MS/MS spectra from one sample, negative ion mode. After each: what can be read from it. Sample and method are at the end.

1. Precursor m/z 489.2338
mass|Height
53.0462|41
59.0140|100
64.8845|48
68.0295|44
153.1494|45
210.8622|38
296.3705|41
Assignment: Tentative composition C23H37O11-. This ion alone may not settle the call. Some main peaks are unassigned, so the spectrum may be mixed. The spectrum may be mixed. It comes off at 27.5 min. CE 30.

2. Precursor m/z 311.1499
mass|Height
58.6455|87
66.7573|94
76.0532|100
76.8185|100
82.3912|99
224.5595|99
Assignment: Tentative composition C16H23O6-. This ion alone may not settle the call. Some main peaks are unassigned, so the spectrum may be mixed. The spectrum may be mixed. It comes off at 27.5 min. CE 30.

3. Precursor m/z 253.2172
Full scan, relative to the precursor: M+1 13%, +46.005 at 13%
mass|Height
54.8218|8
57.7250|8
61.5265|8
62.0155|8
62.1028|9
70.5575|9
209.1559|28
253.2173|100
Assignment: Composition C16H29O2-; not identified further. This scan alone may not settle the call. It comes off at 27.5 min. CE 30.

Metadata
Sample origin: Caenorhabditis elegans
Acquired on: Thermo Orbitrap ID-X Tribrid
Study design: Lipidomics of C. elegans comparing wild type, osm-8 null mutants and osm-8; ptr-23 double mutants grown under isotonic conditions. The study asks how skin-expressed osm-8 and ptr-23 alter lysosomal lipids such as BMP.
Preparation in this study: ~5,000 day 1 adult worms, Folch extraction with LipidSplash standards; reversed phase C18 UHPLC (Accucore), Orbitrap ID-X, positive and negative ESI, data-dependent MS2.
Sample metadata: time: day 1 adult; medium: NGM plates with OP50, 51 mM NaCl; genotype: osm-8(dr170) ptr-23(dr180) double mutant; material: whole worms (day 1 adults); method: negative mode lipidomics, C18
Title: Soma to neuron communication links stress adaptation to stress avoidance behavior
